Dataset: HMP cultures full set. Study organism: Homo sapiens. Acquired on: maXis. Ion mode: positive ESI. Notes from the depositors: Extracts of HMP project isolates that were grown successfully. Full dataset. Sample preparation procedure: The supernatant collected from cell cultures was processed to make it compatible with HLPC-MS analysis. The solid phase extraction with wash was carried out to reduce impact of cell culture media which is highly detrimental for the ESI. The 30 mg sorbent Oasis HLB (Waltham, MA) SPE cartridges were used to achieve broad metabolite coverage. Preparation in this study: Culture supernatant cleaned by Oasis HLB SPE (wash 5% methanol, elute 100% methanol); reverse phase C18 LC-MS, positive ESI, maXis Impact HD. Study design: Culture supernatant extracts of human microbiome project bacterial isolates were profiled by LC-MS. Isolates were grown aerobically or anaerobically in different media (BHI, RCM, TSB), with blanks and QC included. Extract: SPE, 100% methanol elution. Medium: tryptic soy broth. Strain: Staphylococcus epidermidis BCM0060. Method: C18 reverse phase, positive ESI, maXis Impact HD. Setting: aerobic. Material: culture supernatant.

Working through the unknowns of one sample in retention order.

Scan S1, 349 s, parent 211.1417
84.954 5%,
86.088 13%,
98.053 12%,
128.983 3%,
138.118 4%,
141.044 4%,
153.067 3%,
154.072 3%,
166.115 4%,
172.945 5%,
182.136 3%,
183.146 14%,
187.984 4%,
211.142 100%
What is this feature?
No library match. Formula: undetermined. Neutral losses: CO to 183.146.

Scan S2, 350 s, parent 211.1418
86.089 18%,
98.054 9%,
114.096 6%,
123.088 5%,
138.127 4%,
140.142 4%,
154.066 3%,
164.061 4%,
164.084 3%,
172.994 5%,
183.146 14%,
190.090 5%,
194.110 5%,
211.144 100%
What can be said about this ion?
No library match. Formula: undetermined. Neutral losses: CO to 183.146. Fragments with one fitting formula: 140.142 C9H18N+, 138.127 C9H16N+.

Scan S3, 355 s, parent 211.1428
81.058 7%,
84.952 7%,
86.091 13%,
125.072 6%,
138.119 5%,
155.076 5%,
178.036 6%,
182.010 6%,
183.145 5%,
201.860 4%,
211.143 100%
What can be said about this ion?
Tentative composition C11H19N2O2+. This scan alone may not settle the call.

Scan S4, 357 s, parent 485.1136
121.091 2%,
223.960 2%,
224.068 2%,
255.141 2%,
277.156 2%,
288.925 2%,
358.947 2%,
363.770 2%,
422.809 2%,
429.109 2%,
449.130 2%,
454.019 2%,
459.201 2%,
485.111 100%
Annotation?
Tentative composition C23H21F3N2NaO3S+. Another ion of the same compound would help confirm this.

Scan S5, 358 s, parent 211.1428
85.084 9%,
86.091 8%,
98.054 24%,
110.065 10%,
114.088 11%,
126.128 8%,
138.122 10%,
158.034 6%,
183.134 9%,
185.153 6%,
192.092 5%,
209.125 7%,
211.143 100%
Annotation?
Composition C11H19N2O2+; not identified further. This scan alone may not settle the call.

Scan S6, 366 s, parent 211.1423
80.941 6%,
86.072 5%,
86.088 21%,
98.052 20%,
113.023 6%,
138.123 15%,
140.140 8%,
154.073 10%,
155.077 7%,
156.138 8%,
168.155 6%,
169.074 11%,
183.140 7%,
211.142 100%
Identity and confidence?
Composition C11H19N2O2+; not identified further. This scan alone may not settle the call.

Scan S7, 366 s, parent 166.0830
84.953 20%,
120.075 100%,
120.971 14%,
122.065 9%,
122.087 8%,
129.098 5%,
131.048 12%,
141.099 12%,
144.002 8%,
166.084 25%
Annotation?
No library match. Tentative formulas, best first: C4H12N3O4+ (score 0.13, explains 28%).

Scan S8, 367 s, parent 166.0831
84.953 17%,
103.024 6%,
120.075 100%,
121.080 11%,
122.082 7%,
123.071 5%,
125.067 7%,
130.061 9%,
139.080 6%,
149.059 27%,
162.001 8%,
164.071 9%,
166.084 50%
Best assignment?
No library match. Tentative formulas, best first: C4H12N3O4+ (score 0.56, explains 36%). Top candidate: [M+H]+ of C4H11N3O4. If C4H12N3O4+: fragments: 130.061 C4H8N3O2+, 120.075 C3H10N3O2+.

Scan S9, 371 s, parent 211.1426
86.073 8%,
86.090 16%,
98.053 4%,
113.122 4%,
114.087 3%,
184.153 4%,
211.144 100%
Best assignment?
Composition C11H19N2O2+; not identified further. This scan alone may not settle the call.

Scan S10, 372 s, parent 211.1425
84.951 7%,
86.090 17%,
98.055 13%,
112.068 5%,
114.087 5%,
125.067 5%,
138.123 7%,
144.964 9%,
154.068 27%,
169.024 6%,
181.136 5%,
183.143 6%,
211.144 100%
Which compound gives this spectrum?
Composition C11H19N2O2+; not identified further. This scan alone may not settle the call.

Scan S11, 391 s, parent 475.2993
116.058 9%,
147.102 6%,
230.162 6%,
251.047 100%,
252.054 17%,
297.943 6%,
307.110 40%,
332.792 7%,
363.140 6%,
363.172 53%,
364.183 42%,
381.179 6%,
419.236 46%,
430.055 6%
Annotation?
Tentative composition C28H44O4P+.

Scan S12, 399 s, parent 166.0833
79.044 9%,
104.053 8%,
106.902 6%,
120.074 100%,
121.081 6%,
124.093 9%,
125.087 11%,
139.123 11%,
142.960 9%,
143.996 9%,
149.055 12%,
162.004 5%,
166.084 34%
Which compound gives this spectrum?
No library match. Formula: undetermined. Neutral losses: NH3 to 149.055.

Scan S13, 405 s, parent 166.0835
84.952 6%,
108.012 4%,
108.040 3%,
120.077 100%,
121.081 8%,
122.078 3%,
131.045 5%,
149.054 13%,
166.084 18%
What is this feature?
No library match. Tentative formulas, best first: C7H13NNaO2+ (score 0.10, explains 33%). Neutral losses: CH2O2 to 120.077.

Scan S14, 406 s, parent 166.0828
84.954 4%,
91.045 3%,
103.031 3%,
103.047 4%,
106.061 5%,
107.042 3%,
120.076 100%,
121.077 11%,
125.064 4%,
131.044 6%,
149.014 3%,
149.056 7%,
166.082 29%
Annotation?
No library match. Tentative formulas, best first: C4H12N3O4+ (score 0.84, explains 49%). Top candidate: [M+H]+ of C4H11N3O4. If C4H12N3O4+: fragment formulas: 149.056 C4H9N2O4+, 131.044 C4H7N2O3+, 120.076 C3H10N3O2+.

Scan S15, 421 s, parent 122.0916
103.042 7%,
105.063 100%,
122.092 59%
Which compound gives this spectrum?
Tentative composition C3H12N3O2+. This scan alone may not settle the call.

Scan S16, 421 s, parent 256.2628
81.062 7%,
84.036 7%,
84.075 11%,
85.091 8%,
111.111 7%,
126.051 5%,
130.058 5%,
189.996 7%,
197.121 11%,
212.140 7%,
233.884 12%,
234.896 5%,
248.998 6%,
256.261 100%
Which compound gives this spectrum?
Tentative composition C16H34NO+. This scan alone may not settle the call.

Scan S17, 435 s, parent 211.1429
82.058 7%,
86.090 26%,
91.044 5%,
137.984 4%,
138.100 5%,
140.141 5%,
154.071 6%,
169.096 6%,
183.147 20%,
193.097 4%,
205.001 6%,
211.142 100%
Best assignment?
Composition C11H19N2O2+; not identified further. This scan alone may not settle the call.

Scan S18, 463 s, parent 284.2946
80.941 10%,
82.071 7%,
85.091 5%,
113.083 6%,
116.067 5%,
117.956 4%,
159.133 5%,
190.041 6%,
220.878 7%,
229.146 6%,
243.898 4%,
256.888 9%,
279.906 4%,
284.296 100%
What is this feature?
Tentative composition C18H38NO+.

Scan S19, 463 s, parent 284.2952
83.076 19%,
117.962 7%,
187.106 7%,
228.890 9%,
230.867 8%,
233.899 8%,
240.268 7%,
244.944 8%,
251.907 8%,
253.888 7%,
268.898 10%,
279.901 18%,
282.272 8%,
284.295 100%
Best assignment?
Tentative composition C18H38NO+.

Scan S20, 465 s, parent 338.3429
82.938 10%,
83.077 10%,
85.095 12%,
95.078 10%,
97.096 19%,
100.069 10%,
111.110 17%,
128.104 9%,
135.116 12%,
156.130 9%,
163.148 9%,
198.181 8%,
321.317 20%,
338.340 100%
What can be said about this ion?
Composition C22H44NO+; not identified further. This scan alone may not settle the call.

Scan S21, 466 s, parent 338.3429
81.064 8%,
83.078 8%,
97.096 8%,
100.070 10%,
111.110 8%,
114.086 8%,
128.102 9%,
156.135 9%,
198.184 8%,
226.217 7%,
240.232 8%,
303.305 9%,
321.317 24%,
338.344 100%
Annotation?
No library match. Formula: undetermined. Neutral losses: NH3 to 321.317, H2O + NH3 to 303.305.

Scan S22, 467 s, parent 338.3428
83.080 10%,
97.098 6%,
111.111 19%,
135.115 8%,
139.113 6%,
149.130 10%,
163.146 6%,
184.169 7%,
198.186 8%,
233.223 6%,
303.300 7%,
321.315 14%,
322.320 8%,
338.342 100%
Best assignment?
Composition C22H44NO+; not identified further. This scan alone may not settle the call.

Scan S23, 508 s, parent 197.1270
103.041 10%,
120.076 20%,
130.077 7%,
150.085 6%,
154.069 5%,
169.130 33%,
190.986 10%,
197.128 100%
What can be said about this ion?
Tentative composition C10H17N2O2+. This scan alone may not settle the call.

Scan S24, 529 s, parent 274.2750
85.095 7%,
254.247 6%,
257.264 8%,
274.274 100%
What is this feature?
Tentative composition C16H36NO2+.

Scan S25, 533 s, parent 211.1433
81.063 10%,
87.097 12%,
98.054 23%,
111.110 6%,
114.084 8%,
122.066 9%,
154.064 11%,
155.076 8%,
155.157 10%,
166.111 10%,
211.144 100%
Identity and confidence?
Composition C11H19N2O2+; not identified further. This scan alone may not settle the call.

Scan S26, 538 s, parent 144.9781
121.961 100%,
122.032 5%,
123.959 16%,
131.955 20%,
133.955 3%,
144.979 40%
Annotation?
Reads as inorganic or metal-containing ion. This scan alone may not settle the call. (p = 0.61)

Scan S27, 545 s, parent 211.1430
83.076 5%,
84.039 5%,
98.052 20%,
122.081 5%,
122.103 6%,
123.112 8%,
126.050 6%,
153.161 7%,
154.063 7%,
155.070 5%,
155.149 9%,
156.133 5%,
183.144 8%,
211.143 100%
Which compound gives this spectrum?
Tentative composition C11H19N2O2+. This scan alone may not settle the call.

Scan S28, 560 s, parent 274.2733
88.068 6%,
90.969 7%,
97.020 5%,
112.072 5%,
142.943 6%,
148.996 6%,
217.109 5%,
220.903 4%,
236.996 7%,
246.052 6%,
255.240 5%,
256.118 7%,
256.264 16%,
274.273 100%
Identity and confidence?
Tentative composition C16H36NO2+.

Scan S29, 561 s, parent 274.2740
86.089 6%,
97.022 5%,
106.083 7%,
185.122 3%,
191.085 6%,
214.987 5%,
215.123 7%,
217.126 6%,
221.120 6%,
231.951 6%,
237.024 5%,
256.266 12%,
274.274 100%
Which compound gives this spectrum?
Tentative composition C16H36NO2+.
